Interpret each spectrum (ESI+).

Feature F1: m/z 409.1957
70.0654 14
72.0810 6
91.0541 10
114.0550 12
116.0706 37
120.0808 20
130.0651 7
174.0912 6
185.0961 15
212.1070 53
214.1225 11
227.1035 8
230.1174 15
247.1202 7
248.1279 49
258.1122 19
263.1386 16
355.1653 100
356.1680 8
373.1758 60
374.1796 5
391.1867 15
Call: Ion C20H29N2O7+, likely [M+H]+ of C20H28N2O7; structure open. Likely class: Carboxylic acids and derivatives. Observed at 2.6 min.
Peaks: 391.1867 C20H27N2O6+ loss of H2O | 373.1758 C20H25N2O5+ loss of 2 H2O | 355.1653 C20H23N2O4+ loss of 3 H2O | 263.1386 C14H19N2O3+ | 258.1122 C15H16NO3+ | 248.1279 C14H18NO3+ | 230.1174 C14H16NO2+ | 227.1035 C10H15N2O4+ | 214.1225 C14H16NO+ | 212.1070 C14H14NO+ | 185.0961 C13H13O+ | 174.0912 C11H12NO+ | 130.0651 C9H8N+ | 120.0808 C8H10N+ | 116.0706 C5H10NO2+ | 114.0550 C5H8NO2+ | 91.0541 C7H7+ | 72.0810 C4H10N+ | 70.0654 C4H8N+

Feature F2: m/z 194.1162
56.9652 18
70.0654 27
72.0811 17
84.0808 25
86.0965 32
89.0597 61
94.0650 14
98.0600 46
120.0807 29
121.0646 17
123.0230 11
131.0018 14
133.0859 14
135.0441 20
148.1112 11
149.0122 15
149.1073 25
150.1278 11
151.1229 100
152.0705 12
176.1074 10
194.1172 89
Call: Ion formula C11H16NO2+; adduct and structure open. Observed at 2.6 min.
Peaks: 194.1172 C11H16NO2+ (precursor) | 176.1074 C11H14NO+ loss of H2O | 152.0705 C8H10NO2+ loss of C3H6 | 150.1278 C10H16N+ loss of CO2 | 148.1112 C10H14N+ loss of CH2O2 | 135.0441 C8H7O2+ loss of C3H9N | 121.0646 C8H9O+ loss of C3H7NO | 120.0807 C8H10N+ loss of C3H6O2 | 98.0600 C5H8NO+ loss of C6H8O | 94.0650 C6H8N+ | 86.0965 C5H12N+ | 84.0808 C5H10N+ | 72.0811 C4H10N+ | 70.0654 C4H8N+

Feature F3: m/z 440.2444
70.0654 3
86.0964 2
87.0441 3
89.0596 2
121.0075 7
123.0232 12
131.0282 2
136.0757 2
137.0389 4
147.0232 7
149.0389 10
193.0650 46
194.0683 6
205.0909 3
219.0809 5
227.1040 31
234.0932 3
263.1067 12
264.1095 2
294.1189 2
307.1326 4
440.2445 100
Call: Tentative composition C17H39NNaO10+. This ion alone may not settle the call. Observed at 2.6 min.

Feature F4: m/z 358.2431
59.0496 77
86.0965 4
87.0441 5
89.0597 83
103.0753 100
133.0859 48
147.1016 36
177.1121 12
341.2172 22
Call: [M+NH4]+ of C15H32O8, probably COCCOCCOCCOCCOCCOCCOCCO. Likely class: Organooxygen compounds. Observed at 2.6 min.
Peaks: 341.2172 C15H33O8+ loss of NH3 | 177.1121 C8H17O4+ | 147.1016 C7H15O3+ (*CCOCCOCCOC) | 103.0753 C5H11O2+ (*CCOCCOC) | 89.0597 C4H9O2+ | 87.0441 C4H7O2+ | 59.0496 C3H7O+
Structure candidates for C15H32O8 [M+NH4]+, most likely first: COCCOCCOCCOCCOCCOCCOCCO 74% | something else 26%

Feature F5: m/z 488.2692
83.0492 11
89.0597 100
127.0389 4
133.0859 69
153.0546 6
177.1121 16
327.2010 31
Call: Ion C20H42NO12+, likely [M+NH4]+ of C20H38O12; structure open. Observed at 2.6 min.
Peaks: 327.2010 C14H31O8+ | 177.1121 C8H17O4+ | 153.0546 C8H9O3+ | 127.0389 C6H7O3+ | 89.0597 C4H9O2+ | 83.0492 C5H7O+

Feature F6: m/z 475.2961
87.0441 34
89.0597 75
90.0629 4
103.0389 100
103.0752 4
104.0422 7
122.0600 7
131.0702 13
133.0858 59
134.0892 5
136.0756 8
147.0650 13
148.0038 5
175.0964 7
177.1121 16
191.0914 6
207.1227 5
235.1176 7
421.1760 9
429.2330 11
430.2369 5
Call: Fragments with one fitting formula: 136.0756 C8H10NO+, 131.0702 C6H11O3+, 122.0600 C7H8NO+, 103.0389 C4H7O3+, 89.0597 C4H9O2+, 87.0441 C4H7O2+. Commonly read as 89.0597 (polyethylene glycol unit), though other structures fit. Observed at 2.6 min.

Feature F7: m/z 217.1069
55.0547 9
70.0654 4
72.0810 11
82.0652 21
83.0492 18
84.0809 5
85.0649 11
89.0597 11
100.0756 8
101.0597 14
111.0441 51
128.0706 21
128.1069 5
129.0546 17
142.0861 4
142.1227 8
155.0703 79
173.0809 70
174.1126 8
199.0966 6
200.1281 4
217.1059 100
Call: [M+H]+ of C10H16O5; best candidate, uncertain: Lactone G (AA-DEG), O=C1CCCCC(=O)OCCOCCO1. Observed at 2.6 min.
Peaks: 217.1059 C10H17O5+ (precursor) | 199.0966 C10H15O4+ loss of H2O | 173.0809 C8H13O4+ loss of C2H4O | 155.0703 C8H11O3+ loss of C2H6O2 | 129.0546 C6H9O3+ loss of C4H8O2 | 111.0441 C6H7O2+ | 101.0597 C5H9O2+ | 89.0597 C4H9O2+ | 85.0649 C5H9O+ | 83.0492 C5H7O+ | 55.0547 C4H7+
Structure candidates for C10H16O5 [M+H]+, most likely first: Lactone G (AA-DEG), O=C1CCCCC(=O)OCCOCCO1 59% | something else 41%

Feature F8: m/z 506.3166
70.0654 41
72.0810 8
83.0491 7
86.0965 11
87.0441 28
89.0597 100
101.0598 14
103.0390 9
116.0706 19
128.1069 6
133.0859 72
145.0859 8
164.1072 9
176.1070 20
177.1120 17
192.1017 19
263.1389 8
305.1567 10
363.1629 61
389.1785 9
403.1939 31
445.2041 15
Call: Tentative composition C21H48NO12+. Observed at 2.6 min.
Peaks: 192.1017 C11H14NO2+ | 177.1120 C8H17O4+ | 176.1070 C11H14NO+ | 164.1072 C10H14NO+ | 145.0859 C7H13O3+ | 103.0390 C4H7O3+ | 101.0598 C5H9O2+ | 89.0597 C4H9O2+ | 87.0441 C4H7O2+ | 83.0491 C5H7O+

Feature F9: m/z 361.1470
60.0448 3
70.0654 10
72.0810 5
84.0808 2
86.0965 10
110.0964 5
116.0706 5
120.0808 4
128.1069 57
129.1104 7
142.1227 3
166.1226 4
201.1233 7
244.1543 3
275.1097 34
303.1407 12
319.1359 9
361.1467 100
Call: Neutral losses: C2H2O to 319.1359. Fragments with one fitting formula: 166.1226 C10H16NO+, 128.1069 C7H14NO+, 120.0808 C8H10N+, 116.0706 C5H10NO2+, 110.0964 C7H12N+, 86.0965 C5H12N+, 72.0810 C4H10N+, 70.0654 C4H8N+, 60.0448 C2H6NO+. Commonly read as 86.0965 (leucine or isoleucine immonium), 70.0654 (proline immonium), though other structures fit. Observed at 2.7 min.

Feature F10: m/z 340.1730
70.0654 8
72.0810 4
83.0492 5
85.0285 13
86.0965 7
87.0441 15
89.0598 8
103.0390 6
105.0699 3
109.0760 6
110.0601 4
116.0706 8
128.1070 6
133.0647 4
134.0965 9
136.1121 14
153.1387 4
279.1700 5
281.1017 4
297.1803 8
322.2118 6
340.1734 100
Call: Tentative composition C17H26NO6+. A better scan would help confirm this. Observed at 2.7 min.
Peaks: 340.1734 C17H26NO6+ (precursor) | 281.1017 C14H17O6+ loss of C3H9N | 136.1121 C9H14N+ | 134.0965 C9H12N+ | 133.0647 C9H9O+ | 128.1070 C7H14NO+ | 116.0706 C5H10NO2+ | 110.0601 C6H8NO+ | 105.0699 C8H9+ | 103.0390 C4H7O3+ | 89.0598 C4H9O2+ | 87.0441 C4H7O2+ | 86.0965 C5H12N+ | 85.0285 C4H5O2+ | 83.0492 C5H7O+ | 72.0810 C4H10N+ | 70.0654 C4H8N+

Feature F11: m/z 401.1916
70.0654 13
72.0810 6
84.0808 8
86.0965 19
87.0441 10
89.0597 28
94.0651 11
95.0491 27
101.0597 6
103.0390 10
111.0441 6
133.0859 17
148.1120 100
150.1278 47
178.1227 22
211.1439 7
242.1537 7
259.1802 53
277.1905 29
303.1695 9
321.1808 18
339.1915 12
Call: Fragments with one fitting formula: 150.1278 C10H16N+, 148.1120 C10H14N+, 111.0441 C6H7O2+, 103.0390 C4H7O3+, 101.0597 C5H9O2+, 95.0491 C6H7O+, 94.0651 C6H8N+, 89.0597 C4H9O2+, 87.0441 C4H7O2+, 86.0965 C5H12N+, 84.0808 C5H10N+, 72.0810 C4H10N+, 70.0654 C4H8N+. Commonly read as 89.0597 (polyethylene glycol unit), 86.0965 (leucine or isoleucine immonium), though other structures fit. Ranked ion formulas (unconfirmed): C18H29N2O8+ 0.47. Observed at 2.7 min.

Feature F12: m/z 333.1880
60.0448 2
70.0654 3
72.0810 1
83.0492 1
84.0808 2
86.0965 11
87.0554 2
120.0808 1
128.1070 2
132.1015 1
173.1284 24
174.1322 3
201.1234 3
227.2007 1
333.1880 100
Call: Fragments with one fitting formula: 173.1284 C8H17N2O2+, 128.1070 C7H14NO+, 120.0808 C8H10N+, 87.0554 C3H7N2O+, 86.0965 C5H12N+, 84.0808 C5H10N+, 70.0654 C4H8N+, 60.0448 C2H6NO+. Commonly read as 86.0965 (leucine or isoleucine immonium), though other structures fit. Ranked ion formulas (unconfirmed): C12H25N6O5+ 0.12. Observed at 2.7 min.

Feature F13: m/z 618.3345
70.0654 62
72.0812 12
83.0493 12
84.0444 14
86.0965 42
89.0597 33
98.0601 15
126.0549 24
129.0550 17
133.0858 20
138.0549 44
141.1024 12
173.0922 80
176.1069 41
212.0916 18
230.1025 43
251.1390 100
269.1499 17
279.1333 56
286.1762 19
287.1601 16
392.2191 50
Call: Fragments with one fitting formula: 173.0922 C7H13N2O3+, 141.1024 C7H13N2O+, 138.0549 C7H8NO2+, 129.0550 C6H9O3+, 126.0549 C6H8NO2+, 98.0601 C5H8NO+, 89.0597 C4H9O2+, 86.0965 C5H12N+, 84.0444 C4H6NO+, 83.0493 C5H7O+, 72.0812 C4H10N+, 70.0654 C4H8N+. Commonly read as 89.0597 (polyethylene glycol unit), 86.0965 (leucine or isoleucine immonium), 70.0654 (proline immonium), though other structures fit. Ranked ion formulas (unconfirmed): C27H48N5O11+ 0.10. Observed at 2.7 min.

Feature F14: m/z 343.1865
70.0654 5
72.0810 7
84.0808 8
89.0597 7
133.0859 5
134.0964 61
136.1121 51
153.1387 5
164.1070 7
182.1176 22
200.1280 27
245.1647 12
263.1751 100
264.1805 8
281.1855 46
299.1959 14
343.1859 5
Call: Neutral losses: CO2 to 299.1959. Fragments with one fitting formula: 164.1070 C10H14NO+, 153.1387 C9H17N2+, 136.1121 C9H14N+, 134.0964 C9H12N+, 89.0597 C4H9O2+, 84.0808 C5H10N+, 72.0810 C4H10N+. Ranked ion formulas (unconfirmed): C16H27N2O6+ 0.44. Observed at 2.7 min.

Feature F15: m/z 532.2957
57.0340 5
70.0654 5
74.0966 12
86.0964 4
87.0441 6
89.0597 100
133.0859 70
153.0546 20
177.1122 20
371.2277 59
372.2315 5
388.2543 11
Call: Ion C22H46NO13+, likely [M+NH4]+ of C22H42O13; structure open. Likely class: Carboxylic acids and derivatives. A better scan would help confirm this. Observed at 2.7 min.
Peaks: 371.2277 C16H35O9+ | 177.1122 C8H17O4+ | 153.0546 C8H9O3+ | 89.0597 C4H9O2+ | 87.0441 C4H7O2+ | 57.0340 C3H5O+
Structure candidates for C22H42O13 [M+NH4]+, most likely first: COC(=O)CCOCCOCCOCCOCCOCCOCCOCCOCCOCC(=O)O 21% | O=CCOCCOCCOCCOCCOCCOCCOCCOCCOCCOCC(=O)O 11% | CC(=O)OCCOCCOCCOCCOCCOCCOCCOCCOCCOCC(=O)O 7% | something else 61%

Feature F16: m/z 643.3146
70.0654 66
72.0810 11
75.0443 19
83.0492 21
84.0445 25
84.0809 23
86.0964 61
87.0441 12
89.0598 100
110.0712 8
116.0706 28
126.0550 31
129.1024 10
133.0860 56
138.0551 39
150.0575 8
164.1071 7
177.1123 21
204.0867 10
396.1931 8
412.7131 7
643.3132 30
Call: Fragments with one fitting formula: 164.1071 C10H14NO+, 138.0551 C7H8NO2+, 129.1024 C6H13N2O+, 126.0550 C6H8NO2+, 116.0706 C5H10NO2+, 110.0712 C5H8N3+, 89.0598 C4H9O2+, 87.0441 C4H7O2+, 86.0964 C5H12N+, 84.0809 C5H10N+, 84.0445 C4H6NO+, 83.0492 C5H7O+, 75.0443 C3H7O2+, 72.0810 C4H10N+, 70.0654 C4H8N+. Commonly read as 89.0598 (polyethylene glycol unit), 86.0964 (leucine or isoleucine immonium), 84.0809 (lysine or pipecolate immonium), though other structures fit. Observed at 2.7 min.

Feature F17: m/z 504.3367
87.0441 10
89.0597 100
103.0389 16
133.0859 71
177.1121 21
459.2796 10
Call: [M+NH4]+ of C22H46O11; best candidate, uncertain: CCOCCOCCOCCOCCOCCOCCOCCOCCOCCOCCO. Observed at 2.7 min.
Peaks: 459.2796 C20H43O11+ loss of C2H7N | 177.1121 C8H17O4+ | 103.0389 C4H7O3+ | 89.0597 C4H9O2+ | 87.0441 C4H7O2+
Structure candidates for C22H46O11 [M+NH4]+, most likely first: CCOCCOCCOCCOCCOCCOCCOCCOCCOCCOCCO 64% | OCCOCCOCCOCCOCCCCOCCOCCOCCOCCOCCO 3% | something else 33%

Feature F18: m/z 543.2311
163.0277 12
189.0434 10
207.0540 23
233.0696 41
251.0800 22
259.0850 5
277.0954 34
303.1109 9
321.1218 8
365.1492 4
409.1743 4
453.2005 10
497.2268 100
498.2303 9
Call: Tentative composition C26H36N2NaO9+. This ion alone may not settle the call. Observed at 2.7 min.
Peaks: 497.2268 C25H34N2NaO7+ loss of CH2O2 | 321.1218 C17H18N2NaO3+ | 303.1109 C17H16N2NaO2+ | 277.0954 C15H14N2NaO2+ | 259.0850 C15H12N2NaO+ | 251.0800 C13H12N2NaO2+ | 233.0696 C13H10N2NaO+

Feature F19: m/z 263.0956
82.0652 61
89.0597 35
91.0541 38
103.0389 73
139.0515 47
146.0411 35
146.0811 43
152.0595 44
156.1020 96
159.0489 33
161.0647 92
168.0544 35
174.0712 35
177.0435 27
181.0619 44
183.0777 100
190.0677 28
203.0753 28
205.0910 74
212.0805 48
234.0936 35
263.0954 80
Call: Tentative composition C12H15N4OS+. The call may need more than this one scan. Observed at 2.7 min.

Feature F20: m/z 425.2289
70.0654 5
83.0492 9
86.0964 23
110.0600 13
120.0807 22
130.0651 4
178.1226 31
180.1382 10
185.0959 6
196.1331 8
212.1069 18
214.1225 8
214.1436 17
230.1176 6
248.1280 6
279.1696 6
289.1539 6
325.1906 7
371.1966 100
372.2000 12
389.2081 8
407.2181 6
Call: Ion C21H33N2O7+, likely [M+H]+ of C21H32N2O7; structure open. Observed at 2.8 min.
Peaks: 407.2181 C21H31N2O6+ loss of H2O | 389.2081 C21H29N2O5+ loss of 2 H2O | 371.1966 C21H27N2O4+ loss of 3 H2O | 325.1906 C20H25N2O2+ | 289.1539 C16H21N2O3+ | 279.1696 C15H23N2O3+ | 248.1280 C14H18NO3+ | 230.1176 C14H16NO2+ | 214.1436 C11H20NO3+ | 214.1225 C14H16NO+ | 212.1069 C14H14NO+ | 196.1331 C11H18NO2+ | 185.0959 C13H13O+ | 180.1382 C11H18NO+ | 178.1226 C11H16NO+ | 130.0651 C9H8N+ | 120.0807 C8H10N+ | 110.0600 C6H8NO+ | 86.0964 C5H12N+ | 83.0492 C5H7O+ | 70.0654 C4H8N+

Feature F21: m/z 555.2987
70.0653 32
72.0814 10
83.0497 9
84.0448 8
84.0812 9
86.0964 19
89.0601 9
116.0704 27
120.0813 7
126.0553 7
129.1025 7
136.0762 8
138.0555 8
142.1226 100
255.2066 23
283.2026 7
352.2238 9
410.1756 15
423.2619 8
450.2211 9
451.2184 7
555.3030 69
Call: Fragments with one fitting formula: 142.1226 C8H16NO+, 138.0555 C7H8NO2+, 136.0762 C8H10NO+, 129.1025 C6H13N2O+, 126.0553 C6H8NO2+, 120.0813 C8H10N+, 116.0704 C5H10NO2+, 89.0601 C4H9O2+, 86.0964 C5H12N+, 84.0812 C5H10N+, 84.0448 C4H6NO+, 83.0497 C5H7O+, 72.0814 C4H10N+, 70.0653 C4H8N+. Commonly read as 86.0964 (leucine or isoleucine immonium), 70.0653 (proline immonium), though other structures fit. Observed at 2.8 min.

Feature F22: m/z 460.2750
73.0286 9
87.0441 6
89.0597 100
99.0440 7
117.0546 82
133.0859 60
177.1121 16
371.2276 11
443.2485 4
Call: [M+NH4]+ of C19H38O11, probably COC(=O)COCCOCCOCCOCCOCCOCCOCCOCCO. Observed at 2.8 min.
Peaks: 443.2485 C19H39O11+ loss of NH3 | 371.2276 C16H35O9+ loss of C3H7NO2 | 177.1121 C8H17O4+ (*CCOCCOCCOCCO) | 117.0546 C5H9O3+ | 99.0440 C5H7O2+ | 89.0597 C4H9O2+ (*CCOCCO) | 87.0441 C4H7O2+ | 73.0286 C3H5O2+
Structure candidates for C19H38O11 [M+NH4]+, most likely first: COC(=O)COCCOCCOCCOCCOCCOCCOCCOCCO 72% | O=C(O)CCOCCOCCOCCOCCOCCOCCOCCOCCO 5% | something else 23%

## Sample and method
Source: Homo sapiens
Instrument: Q Exactive
Study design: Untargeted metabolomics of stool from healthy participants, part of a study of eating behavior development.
Extract: ethanol-water (9:1)
Clinical group: healthy
Method: C18 RP-UHPLC, Q Exactive, positive mode
Material: stool
Data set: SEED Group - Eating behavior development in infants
Tags: Metabolomics
Accession: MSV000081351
